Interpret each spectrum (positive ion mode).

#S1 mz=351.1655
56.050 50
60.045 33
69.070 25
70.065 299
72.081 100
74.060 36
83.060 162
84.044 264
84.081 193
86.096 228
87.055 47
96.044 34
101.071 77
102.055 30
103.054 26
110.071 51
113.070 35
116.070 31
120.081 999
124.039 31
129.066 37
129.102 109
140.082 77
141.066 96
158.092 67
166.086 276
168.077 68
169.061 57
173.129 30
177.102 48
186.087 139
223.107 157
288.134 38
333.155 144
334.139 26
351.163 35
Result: Likely Gln-Gly-Phe, NC(=O)CCC(N)C(=O)NCC(=O)NC(Cc1ccccc1)C(=O)O or a close isomer (C16H22N4O5, [M+H]+). Likely class: Polypeptides. Retention 114 s.
Fragment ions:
  56.050: C3H6N+
  70.065: C4H8N+
  72.081: C4H10N+
  83.060: C4H7N2+
  84.044: C4H6NO+
  84.081: C5H10N+
  86.096: C5H12N+
  87.055: C3H7N2O+
  101.071: C4H9N2O+
  110.071: C5H8N3+
  120.081: C8H10N+
  129.102: C6H13N2O+
  140.082: C6H10N3O+
  141.066: C6H9N2O2+
  158.092: C6H12N3O2+
  166.086: C9H12NO2+
  168.077: C7H10N3O2+
  169.061: C7H9N2O3+
  177.102: C10H13N2O+
  186.087: C7H12N3O3+
  223.107: C11H15N2O3+
  333.155: C16H21N4O4+ loss of H2O
  351.163: C16H23N4O5+ (precursor)
Possible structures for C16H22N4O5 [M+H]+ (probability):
  Gln-Gly-Phe, NC(=O)CCC(N)C(=O)NCC(=O)NC(Cc1ccccc1)C(=O)O 72%
  other 28%

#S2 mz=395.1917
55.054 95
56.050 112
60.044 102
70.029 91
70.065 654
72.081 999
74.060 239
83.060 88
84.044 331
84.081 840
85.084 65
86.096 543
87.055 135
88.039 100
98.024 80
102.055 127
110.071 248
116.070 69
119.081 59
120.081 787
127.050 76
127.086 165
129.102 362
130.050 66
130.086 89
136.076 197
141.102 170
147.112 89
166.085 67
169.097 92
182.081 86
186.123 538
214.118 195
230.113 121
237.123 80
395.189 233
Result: Ion C18H27N4O6+, likely [M+H]+ of C18H26N4O6; structure open. This scan alone may not settle the call. Retention 117 s.
Fragment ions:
  55.054: C4H7+
  56.050: C3H6N+
  60.044: C2H6NO+
  70.029: C3H4NO+
  70.065: C4H8N+
  72.081: C4H10N+
  74.060: C3H8NO+
  83.060: C4H7N2+
  84.044: C4H6NO+
  84.081: C5H10N+
  86.096: C5H12N+
  87.055: C3H7N2O+
  88.039: C3H6NO2+
  98.024: C4H4NO2+
  102.055: C4H8NO2+
  110.071: C5H8N3+
  116.070: C5H10NO2+
  119.081: C4H11N2O2+
  120.081: C8H10N+
  127.050: C5H7N2O2+
  127.086: C6H11N2O+
  129.102: C6H13N2O+
  130.050: C5H8NO3+
  130.086: C6H12NO2+
  136.076: C8H10NO+
  141.102: C7H13N2O+
  147.112: C6H15N2O2+
  166.085: C9H12NO2+
  169.097: C8H13N2O2+
  182.081: C9H12NO3+
  186.123: C8H16N3O2+
  214.118: C9H16N3O3+
  230.113: C9H16N3O4+
  237.123: C12H17N2O3+
  395.189: C18H27N4O6+ (precursor)
Possible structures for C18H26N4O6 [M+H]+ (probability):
  CC(C)C(N)C(=O)NCC(=O)NCC(=O)NC(Cc1ccc(O)cc1)C(=O)O (in silico) 20%
  other 80%

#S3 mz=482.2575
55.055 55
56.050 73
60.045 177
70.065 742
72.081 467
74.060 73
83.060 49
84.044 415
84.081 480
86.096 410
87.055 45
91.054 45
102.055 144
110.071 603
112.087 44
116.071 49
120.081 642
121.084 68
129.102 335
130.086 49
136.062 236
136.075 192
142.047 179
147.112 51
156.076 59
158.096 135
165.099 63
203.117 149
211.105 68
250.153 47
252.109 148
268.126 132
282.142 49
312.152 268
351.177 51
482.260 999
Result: By mass alone: 158.096 C11H12N+, 147.112 C6H15N2O2+, 136.075 C8H10NO+, 136.062 C5H6N5+, 130.086 C6H12NO2+, 129.102 C6H13N2O+, 120.081 C8H10N+, 116.071 C5H10NO2+, 112.087 C5H10N3+, 110.071 C5H8N3+, 102.055 C4H8NO2+, 91.054 C7H7+, 87.055 C3H7N2O+, 86.096 C5H12N+, 84.081 C5H10N+, 84.044 C4H6NO+, 83.060 C4H7N2+, 74.060 C3H8NO+, 72.081 C4H10N+, 70.065 C4H8N+, 60.045 C2H6NO+, 56.050 C3H6N+, 55.055 C4H7+. Possible markers: 136.075 (tyrosine immonium), 136.062 (protonated adenine), 120.081 (phenylalanine immonium). No confident formula. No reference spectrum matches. Retention 118 s.

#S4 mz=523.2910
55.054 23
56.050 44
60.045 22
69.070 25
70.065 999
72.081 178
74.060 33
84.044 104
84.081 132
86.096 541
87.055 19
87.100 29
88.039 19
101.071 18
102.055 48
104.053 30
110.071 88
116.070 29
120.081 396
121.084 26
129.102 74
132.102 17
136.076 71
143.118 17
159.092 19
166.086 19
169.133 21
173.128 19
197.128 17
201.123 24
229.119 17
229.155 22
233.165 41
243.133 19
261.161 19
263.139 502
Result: The ion is C29H39N4O5+. This scan alone may not settle the call. Retention 147 s.
Fragment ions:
  56.050: C3H6N+
  70.065: C4H8N+
  72.081: C4H10N+
  84.044: C4H6NO+
  84.081: C5H10N+
  86.096: C5H12N+
  102.055: C4H8NO2+
  110.071: C5H8N3+
  120.081: C8H10N+
  129.102: C6H13N2O+
  136.076: C8H10NO+
  233.165: C14H21N2O+
  263.139: C14H19N2O3+

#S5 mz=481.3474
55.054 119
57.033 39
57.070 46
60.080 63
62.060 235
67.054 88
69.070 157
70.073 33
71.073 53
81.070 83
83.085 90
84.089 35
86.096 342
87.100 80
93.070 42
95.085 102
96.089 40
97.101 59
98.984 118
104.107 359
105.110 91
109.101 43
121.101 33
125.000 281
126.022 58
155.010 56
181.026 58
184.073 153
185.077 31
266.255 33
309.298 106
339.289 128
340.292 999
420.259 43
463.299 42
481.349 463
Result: Ion C24H51NO6P+, likely [M+H]+ of C24H50NO6P; structure open. Likely class: Glycerophospholipids. What was isolated is the M+1 isotope of that ion. Retention 178 s.

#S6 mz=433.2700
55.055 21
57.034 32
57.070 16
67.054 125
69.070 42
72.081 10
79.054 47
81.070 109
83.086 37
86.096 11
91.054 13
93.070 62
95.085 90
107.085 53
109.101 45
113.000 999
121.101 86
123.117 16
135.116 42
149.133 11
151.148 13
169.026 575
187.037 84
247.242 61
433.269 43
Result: Ion C22H42O6P+, likely [M+H]+ of C22H41O6P; structure open. Retention 235 s.
Fragment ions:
  67.054: C5H7+
  69.070: C5H9+
  79.054: C6H7+
  81.070: C6H9+
  93.070: C7H9+
  95.085: C7H11+
  107.085: C8H11+
  109.101: C8H13+
  113.000: CH6O4P+
  121.101: C9H13+
  135.116: C10H15+
  169.026: C4H10O5P+
  187.037: C4H12O6P+
  247.242: C18H31+
  433.269: C22H42O6P+ (precursor)
Possible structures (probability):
  CCCCCCCCC=CCCCCCCCC(=O)OCC1COP(=O)(OC)O1 as [M+H]+ 26%
  CCCCCC=CCC=CCCCCCCC=COCC(O)COP(=O)(O)OC as [M+H]+ (in silico) 9%
  CCCCCCCCC=CCCCCCCCC(=O)OCC(O)COP(=O)(O)OC as [M+H-H2O]+ 3%
  other 62%

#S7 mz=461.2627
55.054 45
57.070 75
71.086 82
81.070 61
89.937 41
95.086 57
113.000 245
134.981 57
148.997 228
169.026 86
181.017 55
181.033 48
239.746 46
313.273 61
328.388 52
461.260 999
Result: Formula candidates: C21H43NaO7P+ (score 0.79, explains 79%). If right, neutral C21H43O7P, [M+Na]+. Under C21H43NaO7P+: main product ions: 313.273 C19H37O3+, 148.997 C2H7NaO4P+, 134.981 CH5NaO4P+, 95.086 C7H11+, 81.070 C6H9+, 71.086 C5H11+, 57.070 C4H9+, 55.054 C4H7+. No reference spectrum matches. Retention 331 s.

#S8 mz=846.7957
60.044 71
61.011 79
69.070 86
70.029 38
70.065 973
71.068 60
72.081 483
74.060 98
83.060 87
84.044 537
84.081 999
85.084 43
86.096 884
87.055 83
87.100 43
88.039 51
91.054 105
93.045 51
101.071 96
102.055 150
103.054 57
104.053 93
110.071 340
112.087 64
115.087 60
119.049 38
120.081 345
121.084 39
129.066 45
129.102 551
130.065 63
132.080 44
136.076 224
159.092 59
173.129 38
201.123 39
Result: By mass alone: 159.092 C10H11N2+, 136.076 C8H10NO+, 130.065 C9H8N+, 129.102 C6H13N2O+, 120.081 C8H10N+, 115.087 C5H11N2O+, 110.071 C5H8N3+, 103.054 C8H7+, 102.055 C4H8NO2+, 101.071 C4H9N2O+, 93.045 C5H5N2+, 91.054 C7H7+, 88.039 C3H6NO2+, 87.055 C3H7N2O+, 86.096 C5H12N+, 84.081 C5H10N+, 84.044 C4H6NO+, 83.060 C4H7N2+, 74.060 C3H8NO+, 72.081 C4H10N+, 70.065 C4H8N+, 69.070 C5H9+, 60.044 C2H6NO+. Possible markers: 136.076 (tyrosine immonium), 120.081 (phenylalanine immonium), 110.071 (histidine immonium). No confident formula. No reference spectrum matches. Retention 358 s.

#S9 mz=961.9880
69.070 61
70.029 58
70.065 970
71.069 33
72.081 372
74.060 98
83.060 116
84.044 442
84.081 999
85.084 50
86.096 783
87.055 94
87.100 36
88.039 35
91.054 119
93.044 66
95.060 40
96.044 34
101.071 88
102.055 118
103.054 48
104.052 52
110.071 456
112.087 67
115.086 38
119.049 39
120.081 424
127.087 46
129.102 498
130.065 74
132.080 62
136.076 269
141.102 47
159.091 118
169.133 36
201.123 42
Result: By mass alone: 159.091 C10H11N2+, 136.076 C8H10NO+, 132.080 C9H10N+, 130.065 C9H8N+, 129.102 C6H13N2O+, 120.081 C8H10N+, 112.087 C5H10N3+, 110.071 C5H8N3+, 102.055 C4H8NO2+, 101.071 C4H9N2O+, 93.044 C5H5N2+, 91.054 C7H7+, 87.055 C3H7N2O+, 86.096 C5H12N+, 84.081 C5H10N+, 84.044 C4H6NO+, 83.060 C4H7N2+, 74.060 C3H8NO+, 72.081 C4H10N+, 70.065 C4H8N+, 70.029 C3H4NO+, 69.070 C5H9+. Possible markers: 136.076 (tyrosine immonium), 120.081 (phenylalanine immonium), 110.071 (histidine immonium). No confident formula. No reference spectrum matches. Retention 358 s.

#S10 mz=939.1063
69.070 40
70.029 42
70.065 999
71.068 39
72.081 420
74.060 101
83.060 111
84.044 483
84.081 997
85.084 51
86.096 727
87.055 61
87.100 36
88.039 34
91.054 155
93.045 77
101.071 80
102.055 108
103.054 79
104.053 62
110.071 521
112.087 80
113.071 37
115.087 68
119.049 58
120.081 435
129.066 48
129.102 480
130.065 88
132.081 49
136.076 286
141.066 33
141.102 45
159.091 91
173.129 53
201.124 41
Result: By mass alone: 159.091 C10H11N2+, 136.076 C8H10NO+, 130.065 C9H8N+, 129.102 C6H13N2O+, 120.081 C8H10N+, 115.087 C5H11N2O+, 112.087 C5H10N3+, 110.071 C5H8N3+, 103.054 C8H7+, 102.055 C4H8NO2+, 101.071 C4H9N2O+, 93.045 C5H5N2+, 91.054 C7H7+, 87.055 C3H7N2O+, 86.096 C5H12N+, 84.081 C5H10N+, 84.044 C4H6NO+, 83.060 C4H7N2+, 74.060 C3H8NO+, 72.081 C4H10N+, 70.065 C4H8N+. Possible markers: 136.076 (tyrosine immonium), 120.081 (phenylalanine immonium), 110.071 (histidine immonium). No confident formula. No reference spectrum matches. Retention 361 s.

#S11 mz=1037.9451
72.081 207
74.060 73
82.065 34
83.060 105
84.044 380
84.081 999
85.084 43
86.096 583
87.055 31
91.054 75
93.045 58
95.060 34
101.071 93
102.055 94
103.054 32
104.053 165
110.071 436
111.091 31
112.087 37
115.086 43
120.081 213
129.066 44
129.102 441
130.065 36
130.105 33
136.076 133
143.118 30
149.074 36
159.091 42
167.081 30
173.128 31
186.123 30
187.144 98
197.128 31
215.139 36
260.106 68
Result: By mass alone: 136.076 C8H10NO+, 129.102 C6H13N2O+, 120.081 C8H10N+, 110.071 C5H8N3+, 102.055 C4H8NO2+, 101.071 C4H9N2O+, 93.045 C5H5N2+, 91.054 C7H7+, 86.096 C5H12N+, 84.081 C5H10N+, 84.044 C4H6NO+, 83.060 C4H7N2+, 74.060 C3H8NO+, 72.081 C4H10N+. Possible markers: 120.081 (phenylalanine immonium), 110.071 (histidine immonium), 86.096 (leucine or isoleucine immonium). No confident formula. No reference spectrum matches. Retention 367 s.

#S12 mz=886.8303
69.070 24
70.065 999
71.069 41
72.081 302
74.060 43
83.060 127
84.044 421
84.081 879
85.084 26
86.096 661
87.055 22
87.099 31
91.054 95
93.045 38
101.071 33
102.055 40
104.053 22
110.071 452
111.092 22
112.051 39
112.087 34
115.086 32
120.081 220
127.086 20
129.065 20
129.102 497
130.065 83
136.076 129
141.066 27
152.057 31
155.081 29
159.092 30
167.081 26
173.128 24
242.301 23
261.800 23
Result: By mass alone: 136.076 C8H10NO+, 130.065 C9H8N+, 129.102 C6H13N2O+, 120.081 C8H10N+, 110.071 C5H8N3+, 91.054 C7H7+, 86.096 C5H12N+, 84.081 C5H10N+, 84.044 C4H6NO+, 83.060 C4H7N2+, 72.081 C4H10N+, 70.065 C4H8N+. Possible markers: 120.081 (phenylalanine immonium), 110.071 (histidine immonium), 86.096 (leucine or isoleucine immonium). No confident formula. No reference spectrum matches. Retention 371 s.

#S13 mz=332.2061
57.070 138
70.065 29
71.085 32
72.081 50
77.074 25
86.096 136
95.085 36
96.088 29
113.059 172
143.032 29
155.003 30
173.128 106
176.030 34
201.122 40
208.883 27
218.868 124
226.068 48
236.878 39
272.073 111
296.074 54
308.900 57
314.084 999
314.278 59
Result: By mass alone: 113.059 C6H9O2+, 86.096 C5H12N+, 57.070 C4H9+. No confident formula. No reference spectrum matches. Retention 450 s.

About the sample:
Source: Mus musculus
Acquired on: Q Exactive
Method: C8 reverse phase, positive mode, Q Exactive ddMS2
Material: small intestine tissue
Treatment: uninfected control
Health: healthy
Time: 12 days post infection
Setting: duodenum
Distance from anus: 50 cm
Title: Mice GIMap Small-Intestine Positive
Repository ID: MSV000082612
